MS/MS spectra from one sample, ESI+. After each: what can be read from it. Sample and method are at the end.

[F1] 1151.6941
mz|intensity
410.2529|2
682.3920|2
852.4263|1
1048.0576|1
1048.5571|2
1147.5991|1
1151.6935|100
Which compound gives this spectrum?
Tentative composition C56H91N14O12+. A better scan would help confirm this. Confidence 0.70. RT = 272 s.
Structure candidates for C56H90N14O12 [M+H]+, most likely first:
CCC(C)C(NC(=O)C(NC(=O)C1CCCN1C(=O)C(Cc1ccccc1)NC(=O)C1CCCN1C(=O)CNC(=O)C(CCCN=C(N)N)NC(=O)C(NC(=O)C1CCCN1C(=O)CN)C(C)C)C(C)CC)C(=O)NC(C(=O)O)C(C)C: 24%
none of these: 76%
Assigned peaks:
m/z 1151.6935 C56H91N14O12+ (precursor)
m/z 852.4263 C41H58N9O11+

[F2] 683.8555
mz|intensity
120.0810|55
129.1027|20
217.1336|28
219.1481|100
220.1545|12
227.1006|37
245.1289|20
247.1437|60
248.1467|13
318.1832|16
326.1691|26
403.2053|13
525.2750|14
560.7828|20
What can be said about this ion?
Low-mass fragments fit 129.1027 C6H13N2O+, 120.0810 C8H10N+. No formula scored well. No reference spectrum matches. RT = 269 s

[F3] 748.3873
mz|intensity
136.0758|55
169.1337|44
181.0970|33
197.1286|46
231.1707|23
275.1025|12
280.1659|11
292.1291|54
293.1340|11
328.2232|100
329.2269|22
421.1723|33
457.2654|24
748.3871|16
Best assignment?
Tentatively CC(C)CC(NC(=O)C(NC(=O)C1CCCN1C(=O)C(CCC(=O)O)NC(=O)C(CCC(N)=O)NC(=O)C(N)Cc1ccc(O)cc1)C(C)C)C(=O)O or a related isomer (C35H53N7O11, [M+H]+). Confidence 0.52. RT = 225 s.
Structure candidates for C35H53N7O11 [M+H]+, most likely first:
CC(C)CC(NC(=O)C(NC(=O)C1CCCN1C(=O)C(CCC(=O)O)NC(=O)C(CCC(N)=O)NC(=O)C(N)Cc1ccc(O)cc1)C(C)C)C(=O)O: 52%
none of these: 48%
Assigned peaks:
m/z 748.3871 C35H54N7O11+ (precursor)
m/z 328.2232 C16H30N3O4+
m/z 292.1291 C14H18N3O4+
m/z 280.1659 C14H22N3O3+
m/z 275.1025 C14H15N2O4+
m/z 231.1707 C11H23N2O3+
m/z 197.1286 C10H17N2O2+
m/z 181.0970 C9H13N2O2+
m/z 169.1337 C9H17N2O+
m/z 136.0758 C8H10NO+

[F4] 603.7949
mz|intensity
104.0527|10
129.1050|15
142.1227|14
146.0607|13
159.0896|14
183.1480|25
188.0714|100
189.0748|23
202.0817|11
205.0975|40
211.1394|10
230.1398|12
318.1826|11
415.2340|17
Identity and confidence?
Low-mass fragments fit 142.1227 C8H16NO+. No formula scored well. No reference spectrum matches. RT = 243 s

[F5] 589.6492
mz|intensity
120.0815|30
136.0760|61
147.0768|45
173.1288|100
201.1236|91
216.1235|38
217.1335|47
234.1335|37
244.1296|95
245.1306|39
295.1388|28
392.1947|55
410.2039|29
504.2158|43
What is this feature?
Low-mass fragments fit 173.1288 C8H17N2O2+, 147.0768 C5H11N2O3+, 136.0760 C8H10NO+. No formula scored well. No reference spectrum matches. RT = 261 s

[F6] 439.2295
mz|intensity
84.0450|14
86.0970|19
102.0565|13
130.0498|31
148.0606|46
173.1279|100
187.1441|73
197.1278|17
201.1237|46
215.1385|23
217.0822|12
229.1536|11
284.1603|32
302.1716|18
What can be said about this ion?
Low-mass fragments fit 148.0606 C5H10NO4+, 130.0498 C5H8NO3+, 86.0970 C5H12N+, 84.0450 C4H6NO+. No formula scored well. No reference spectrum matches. RT = 230 s

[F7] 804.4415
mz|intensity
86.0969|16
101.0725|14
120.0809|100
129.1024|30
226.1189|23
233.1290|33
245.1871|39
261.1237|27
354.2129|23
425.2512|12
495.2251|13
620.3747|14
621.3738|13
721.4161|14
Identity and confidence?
Low-mass fragments fit 129.1024 C6H13N2O+, 120.0809 C8H10N+, 86.0969 C5H12N+. No formula scored well. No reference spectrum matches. RT = 270 s

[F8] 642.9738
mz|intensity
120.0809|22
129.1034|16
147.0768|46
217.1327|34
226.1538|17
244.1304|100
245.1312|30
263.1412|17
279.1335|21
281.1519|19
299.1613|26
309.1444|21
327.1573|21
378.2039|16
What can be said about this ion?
Low-mass fragments fit 147.0768 C5H11N2O3+, 120.0809 C8H10N+. No formula scored well. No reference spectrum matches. RT = 257 s

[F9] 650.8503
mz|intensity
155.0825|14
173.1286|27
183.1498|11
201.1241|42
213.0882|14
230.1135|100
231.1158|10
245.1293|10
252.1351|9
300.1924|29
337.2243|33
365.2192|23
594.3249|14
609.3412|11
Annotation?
Low-mass fragments fit 173.1286 C8H17N2O2+. No formula scored well. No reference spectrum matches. RT = 273 s

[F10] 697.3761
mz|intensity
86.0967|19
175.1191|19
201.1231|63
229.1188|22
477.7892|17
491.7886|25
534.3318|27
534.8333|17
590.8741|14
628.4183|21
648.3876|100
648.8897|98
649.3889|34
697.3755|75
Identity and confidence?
Low-mass fragments fit 86.0967 C5H12N+. No formula scored well. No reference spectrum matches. RT = 237 s

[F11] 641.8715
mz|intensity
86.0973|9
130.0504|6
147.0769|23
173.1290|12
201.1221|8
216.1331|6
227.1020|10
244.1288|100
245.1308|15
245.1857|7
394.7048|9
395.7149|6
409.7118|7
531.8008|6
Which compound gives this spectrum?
Low-mass fragments fit 173.1290 C8H17N2O2+, 147.0769 C5H11N2O3+, 130.0504 C5H8NO3+. No formula scored well. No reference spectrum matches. RT = 222 s

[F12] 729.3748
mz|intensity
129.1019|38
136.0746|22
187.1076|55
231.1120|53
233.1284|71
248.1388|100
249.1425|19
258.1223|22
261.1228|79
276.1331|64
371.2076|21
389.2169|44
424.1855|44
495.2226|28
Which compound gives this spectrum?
No formula scored well. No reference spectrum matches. RT = 246 s

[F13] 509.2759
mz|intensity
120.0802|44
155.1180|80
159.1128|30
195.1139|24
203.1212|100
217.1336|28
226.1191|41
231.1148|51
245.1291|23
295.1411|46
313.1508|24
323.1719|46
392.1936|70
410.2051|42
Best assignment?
Low-mass fragments fit 159.1128 C7H15N2O2+, 155.1180 C8H15N2O+. No formula scored well. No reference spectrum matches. RT = 263 s

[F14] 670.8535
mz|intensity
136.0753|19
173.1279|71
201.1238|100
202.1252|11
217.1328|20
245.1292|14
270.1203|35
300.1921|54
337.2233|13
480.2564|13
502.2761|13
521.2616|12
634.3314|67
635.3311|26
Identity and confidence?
No formula scored well. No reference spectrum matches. RT = 253 s

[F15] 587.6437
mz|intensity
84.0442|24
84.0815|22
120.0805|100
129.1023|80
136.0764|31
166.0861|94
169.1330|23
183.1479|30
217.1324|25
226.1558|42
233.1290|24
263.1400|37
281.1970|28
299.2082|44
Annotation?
Low-mass fragments fit 129.1023 C6H13N2O+, 120.0805 C8H10N+, 84.0442 C4H6NO+. No formula scored well. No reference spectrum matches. RT = 237 s

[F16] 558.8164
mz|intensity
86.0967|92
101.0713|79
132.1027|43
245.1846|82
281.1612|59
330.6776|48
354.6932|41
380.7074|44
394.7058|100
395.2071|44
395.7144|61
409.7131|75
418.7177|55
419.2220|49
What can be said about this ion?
Low-mass fragments fit 101.0713 C4H9N2O+, 86.0967 C5H12N+. No formula scored well. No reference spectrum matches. RT = 223 s

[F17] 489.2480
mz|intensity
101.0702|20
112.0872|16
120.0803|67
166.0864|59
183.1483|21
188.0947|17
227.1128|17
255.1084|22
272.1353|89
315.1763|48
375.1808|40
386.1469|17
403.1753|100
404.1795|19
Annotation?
Low-mass fragments fit 120.0803 C8H10N+, 112.0872 C5H10N3+. No formula scored well. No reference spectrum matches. RT = 231 s

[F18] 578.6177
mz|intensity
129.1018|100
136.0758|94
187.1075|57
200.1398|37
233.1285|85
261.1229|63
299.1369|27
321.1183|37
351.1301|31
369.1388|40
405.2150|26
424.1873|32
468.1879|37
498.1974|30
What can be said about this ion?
Low-mass fragments fit 136.0758 C8H10NO+. No formula scored well. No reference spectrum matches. RT = 245 s

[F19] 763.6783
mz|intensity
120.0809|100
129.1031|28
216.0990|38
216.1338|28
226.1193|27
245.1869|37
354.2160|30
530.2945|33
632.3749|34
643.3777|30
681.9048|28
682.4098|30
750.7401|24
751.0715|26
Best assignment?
Low-mass fragments fit 120.0809 C8H10N+. No formula scored well. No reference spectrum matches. RT = 271 s

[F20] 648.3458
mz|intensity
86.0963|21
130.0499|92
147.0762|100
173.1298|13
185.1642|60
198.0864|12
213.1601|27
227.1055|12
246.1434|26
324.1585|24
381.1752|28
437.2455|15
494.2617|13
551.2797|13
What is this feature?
Low-mass fragments fit 147.0762 C5H11N2O3+, 130.0499 C5H8NO3+, 86.0963 C5H12N+. No formula scored well. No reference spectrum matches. RT = 227 s

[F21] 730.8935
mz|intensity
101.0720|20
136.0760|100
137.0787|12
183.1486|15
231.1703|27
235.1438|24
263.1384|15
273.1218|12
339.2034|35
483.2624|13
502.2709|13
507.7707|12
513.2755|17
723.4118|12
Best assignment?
Low-mass fragments fit 136.0760 C8H10NO+. No formula scored well. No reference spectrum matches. RT = 256 s

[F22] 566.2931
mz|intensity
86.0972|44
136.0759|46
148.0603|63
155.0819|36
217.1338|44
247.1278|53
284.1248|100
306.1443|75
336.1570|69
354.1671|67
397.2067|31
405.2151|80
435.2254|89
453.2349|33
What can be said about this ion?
Low-mass fragments fit 155.0819 C7H11N2O2+, 136.0759 C8H10NO+. No formula scored well. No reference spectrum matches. RT = 235 s

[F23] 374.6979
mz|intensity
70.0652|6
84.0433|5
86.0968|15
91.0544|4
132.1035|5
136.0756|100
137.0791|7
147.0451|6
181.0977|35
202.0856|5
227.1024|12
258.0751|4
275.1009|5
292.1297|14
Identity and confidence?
Low-mass fragments fit 136.0756 C8H10NO+, 86.0968 C5H12N+, 70.0652 C4H8N+. No formula scored well. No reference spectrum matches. RT = 225 s

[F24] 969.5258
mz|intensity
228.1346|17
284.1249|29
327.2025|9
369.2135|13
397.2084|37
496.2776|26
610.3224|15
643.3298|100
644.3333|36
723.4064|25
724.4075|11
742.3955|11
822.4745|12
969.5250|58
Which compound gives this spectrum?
Tentatively CCC(C)C(NC(=O)C(CCC(=O)O)NC(=O)CNC(=O)C1CCCN1C(=O)C(NC(=O)C(CC(N)=O)NC(=O)C(N)CC(C)C)C(C)C)C(=O)NC(C(=O)NC(CCC(=O)O)C(=O)O)C(C)C or a related isomer (C43H72N10O15, [M+H]+). Confidence 0.51. RT = 235 s.
Assigned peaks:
m/z 969.5250 C43H73N10O15+ (precursor)
m/z 742.3955 C28H56N9O14+
m/z 228.1346 C10H18N3O3+

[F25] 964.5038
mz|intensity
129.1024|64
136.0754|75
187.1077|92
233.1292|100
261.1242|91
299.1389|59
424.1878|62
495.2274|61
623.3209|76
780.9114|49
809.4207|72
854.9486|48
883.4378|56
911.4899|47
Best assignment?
Low-mass fragments fit 136.0754 C8H10NO+, 129.1024 C6H13N2O+. No formula scored well. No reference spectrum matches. RT = 262 s

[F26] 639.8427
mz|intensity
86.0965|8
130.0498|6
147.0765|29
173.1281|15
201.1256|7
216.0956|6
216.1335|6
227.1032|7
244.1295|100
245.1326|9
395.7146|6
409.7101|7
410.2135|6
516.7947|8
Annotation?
Low-mass fragments fit 147.0765 C5H11N2O3+, 130.0498 C5H8NO3+, 86.0965 C5H12N+. No formula scored well. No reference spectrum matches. RT = 222 s

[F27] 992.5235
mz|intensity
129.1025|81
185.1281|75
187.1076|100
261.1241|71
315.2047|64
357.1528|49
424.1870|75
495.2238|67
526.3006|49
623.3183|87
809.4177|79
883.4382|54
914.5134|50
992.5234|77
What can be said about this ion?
Low-mass fragments fit 129.1025 C6H13N2O+. No formula scored well. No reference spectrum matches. RT = 264 s

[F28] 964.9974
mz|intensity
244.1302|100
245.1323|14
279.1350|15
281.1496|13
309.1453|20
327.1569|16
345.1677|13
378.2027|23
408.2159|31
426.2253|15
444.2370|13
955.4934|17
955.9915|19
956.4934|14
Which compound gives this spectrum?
No formula scored well. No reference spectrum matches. RT = 258 s

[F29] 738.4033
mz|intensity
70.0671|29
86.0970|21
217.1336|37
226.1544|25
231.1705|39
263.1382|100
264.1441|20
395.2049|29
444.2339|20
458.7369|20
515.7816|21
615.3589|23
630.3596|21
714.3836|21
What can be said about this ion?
Low-mass fragments fit 86.0970 C5H12N+. No formula scored well. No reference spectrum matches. RT = 267 s

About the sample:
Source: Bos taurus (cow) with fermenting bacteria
Instrument: maXis
Run details: material: yogurt; extract: ethanol-water (19:1); method: C18 reverse phase, positive ESI, maXis Impact; brand: Sun Valley Dairy
Dataset: Sytem wide MS class 2018 Food group 4 milk yogurt
Tags: yogurt, milk, food, GFOP
